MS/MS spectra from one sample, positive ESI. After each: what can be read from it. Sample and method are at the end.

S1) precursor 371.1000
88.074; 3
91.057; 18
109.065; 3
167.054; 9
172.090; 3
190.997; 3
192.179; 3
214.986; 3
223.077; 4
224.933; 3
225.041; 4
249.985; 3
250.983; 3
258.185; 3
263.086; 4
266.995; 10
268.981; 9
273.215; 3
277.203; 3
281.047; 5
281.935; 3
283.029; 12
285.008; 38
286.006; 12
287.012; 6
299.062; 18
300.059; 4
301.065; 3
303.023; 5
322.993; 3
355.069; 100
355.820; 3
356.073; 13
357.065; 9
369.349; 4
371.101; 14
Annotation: Likely siloxane background ion. Estimated probability 0.95. Observed at 7.6 min.

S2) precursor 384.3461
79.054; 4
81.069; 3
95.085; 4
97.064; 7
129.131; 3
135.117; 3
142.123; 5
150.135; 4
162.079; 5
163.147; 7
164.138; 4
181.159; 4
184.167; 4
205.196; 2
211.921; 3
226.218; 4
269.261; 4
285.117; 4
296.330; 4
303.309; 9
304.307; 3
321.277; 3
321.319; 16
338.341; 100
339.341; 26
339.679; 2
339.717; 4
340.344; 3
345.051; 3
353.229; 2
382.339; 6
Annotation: C23H46NO3+; most likely C23H45NO3 as [M+H]+. No structure assigned. A better scan would help confirm this. Estimated probability 0.78. Observed at 7.7 min.
Structure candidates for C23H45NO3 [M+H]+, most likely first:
- 4-hydroxy-1-octadecylpyrrolidine-2-carboxylic acid, CCCCCCCCCCCCCCCCCCN1CC(O)CC1C(=O)O (0.11)
- none of these (0.89)
Fragment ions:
- 95.085 = C7H11+
- 97.064 = C6H9O+
- 142.123 = C8H16NO+
- 163.147 = C12H19+
- 338.341 = C22H44NO+ loss of CH2O2

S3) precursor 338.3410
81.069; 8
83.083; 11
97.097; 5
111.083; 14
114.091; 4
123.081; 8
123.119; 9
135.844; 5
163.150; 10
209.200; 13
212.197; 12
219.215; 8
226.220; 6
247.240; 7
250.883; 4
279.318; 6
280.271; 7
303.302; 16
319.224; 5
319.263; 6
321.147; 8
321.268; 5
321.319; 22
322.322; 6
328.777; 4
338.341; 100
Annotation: Ion formula probably C22H44NO+. Observed at 7.7 min.

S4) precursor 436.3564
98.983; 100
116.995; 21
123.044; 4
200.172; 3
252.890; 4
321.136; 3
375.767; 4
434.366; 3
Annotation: Ion formula probably C23H51NO4P+. A better scan would help confirm this. Estimated probability 0.65. Observed at 7.7 min.
Fragment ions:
- 98.983 = H4O4P+

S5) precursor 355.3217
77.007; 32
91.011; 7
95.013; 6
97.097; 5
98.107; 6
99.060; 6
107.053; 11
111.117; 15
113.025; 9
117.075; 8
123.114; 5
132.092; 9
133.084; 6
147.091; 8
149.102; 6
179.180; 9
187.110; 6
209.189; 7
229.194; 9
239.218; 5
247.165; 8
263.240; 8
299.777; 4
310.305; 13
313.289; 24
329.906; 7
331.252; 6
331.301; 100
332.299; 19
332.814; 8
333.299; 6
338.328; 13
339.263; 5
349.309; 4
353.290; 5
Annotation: Low-mass fragments fit 147.091 C9H11N2+, 111.117 C8H15+, 95.013 C5H3O2+. Observed at 7.7 min.

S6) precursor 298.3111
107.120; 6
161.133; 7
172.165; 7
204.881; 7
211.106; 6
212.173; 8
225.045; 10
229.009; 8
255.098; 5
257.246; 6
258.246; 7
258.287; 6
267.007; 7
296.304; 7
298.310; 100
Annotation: Composition C19H40NO+; not identified further. A better scan would help confirm this. Observed at 7.9 min.

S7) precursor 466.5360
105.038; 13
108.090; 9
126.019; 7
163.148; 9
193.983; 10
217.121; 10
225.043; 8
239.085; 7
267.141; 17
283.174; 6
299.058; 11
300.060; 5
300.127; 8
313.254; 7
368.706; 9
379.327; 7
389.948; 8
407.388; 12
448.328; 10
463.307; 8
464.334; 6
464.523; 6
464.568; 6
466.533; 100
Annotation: Ion formula probably C32H68N+. A better scan would help confirm this. Observed at 8.0 min.

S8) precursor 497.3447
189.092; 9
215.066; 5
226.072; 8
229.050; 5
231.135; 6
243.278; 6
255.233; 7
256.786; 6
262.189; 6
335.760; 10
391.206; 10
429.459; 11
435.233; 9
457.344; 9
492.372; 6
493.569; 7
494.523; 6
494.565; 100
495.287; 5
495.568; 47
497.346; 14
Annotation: Ion formula probably C28H49O7+. A better scan would help confirm this. Some main peaks are unassigned, so the spectrum may be mixed. Observed at 8.0 min.

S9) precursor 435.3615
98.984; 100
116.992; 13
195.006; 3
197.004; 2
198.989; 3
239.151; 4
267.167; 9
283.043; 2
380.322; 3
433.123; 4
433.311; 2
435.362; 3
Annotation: [M+H]+ of C24H51O4P; best candidate, uncertain: Tris(2-ethylhexyl)phosphate, CCCCC(CC)COP(=O)(OCC(CC)CCCC)OCC(CC)CCCC. Class: Organic phosphoric acids and derivatives. Estimated probability 0.68. Observed at 8.0 min.
Structure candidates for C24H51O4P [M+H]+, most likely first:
- Tris(2-ethylhexyl)phosphate, CCCCC(CC)COP(=O)(OCC(CC)CCCC)OCC(CC)CCCC (0.68)
- dodecyl dihexyl phosphate, CCCCCCCCCCCCOP(=O)(OCCCCCC)OCCCCCC (0.05)
- none of these (0.27)
Fragment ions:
- 98.984 = H4O4P+
- 435.362 = precursor

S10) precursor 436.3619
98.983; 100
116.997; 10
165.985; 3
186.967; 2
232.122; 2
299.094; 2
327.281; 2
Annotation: [M+H]+ of C24H51O4P; best candidate, uncertain: Tris(2-ethylhexyl)phosphate, CCCCC(CC)COP(=O)(OCC(CC)CCCC)OCC(CC)CCCC. Class: Organic phosphoric acids and derivatives. What was isolated is the M+1 isotope of that ion. Estimated probability 0.57. Observed at 8.1 min.

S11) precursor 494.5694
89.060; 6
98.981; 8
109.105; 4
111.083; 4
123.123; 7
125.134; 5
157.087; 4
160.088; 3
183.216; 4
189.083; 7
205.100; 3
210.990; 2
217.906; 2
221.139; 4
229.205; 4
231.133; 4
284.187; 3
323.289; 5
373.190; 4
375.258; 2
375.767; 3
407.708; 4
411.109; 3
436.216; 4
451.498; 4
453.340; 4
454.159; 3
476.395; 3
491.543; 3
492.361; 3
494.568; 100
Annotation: Ion formula probably C34H72N+. A better scan would help confirm this. Observed at 8.2 min.

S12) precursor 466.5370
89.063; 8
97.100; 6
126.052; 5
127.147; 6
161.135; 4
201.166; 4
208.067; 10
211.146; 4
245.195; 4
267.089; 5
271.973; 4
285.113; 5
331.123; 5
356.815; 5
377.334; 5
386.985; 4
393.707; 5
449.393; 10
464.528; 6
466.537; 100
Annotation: Ion formula probably C32H68N+. A better scan would help confirm this. Observed at 8.4 min.

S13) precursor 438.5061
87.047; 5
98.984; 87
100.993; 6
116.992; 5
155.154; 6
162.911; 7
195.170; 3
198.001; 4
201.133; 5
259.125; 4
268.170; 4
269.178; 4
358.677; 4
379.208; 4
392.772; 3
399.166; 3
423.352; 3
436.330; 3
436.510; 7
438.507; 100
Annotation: Likely inorganic or metal-containing ion. Estimated probability 0.80. Observed at 8.4 min.

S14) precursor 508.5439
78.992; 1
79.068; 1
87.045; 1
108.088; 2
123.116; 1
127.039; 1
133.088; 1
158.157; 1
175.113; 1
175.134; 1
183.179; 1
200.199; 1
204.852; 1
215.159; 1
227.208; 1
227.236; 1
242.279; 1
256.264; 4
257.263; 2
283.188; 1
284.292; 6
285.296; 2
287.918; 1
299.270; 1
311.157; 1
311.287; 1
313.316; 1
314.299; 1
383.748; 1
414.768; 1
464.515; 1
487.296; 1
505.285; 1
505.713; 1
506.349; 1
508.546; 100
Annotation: Ion formula probably C34H70NO+. Observed at 8.6 min.

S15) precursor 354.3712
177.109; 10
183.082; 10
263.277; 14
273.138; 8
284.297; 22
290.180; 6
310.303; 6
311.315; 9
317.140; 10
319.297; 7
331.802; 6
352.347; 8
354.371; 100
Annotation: Ion formula probably C23H48NO+. A better scan would help confirm this. Observed at 8.7 min.

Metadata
Organism: Homo sapiens
Instrument: maXis
Study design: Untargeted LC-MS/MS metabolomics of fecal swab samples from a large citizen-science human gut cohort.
Material: feces
Clinical group: unhealthy (not otherwise specified)
Extract: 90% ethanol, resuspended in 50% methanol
Project: AmericanGut3K dataset
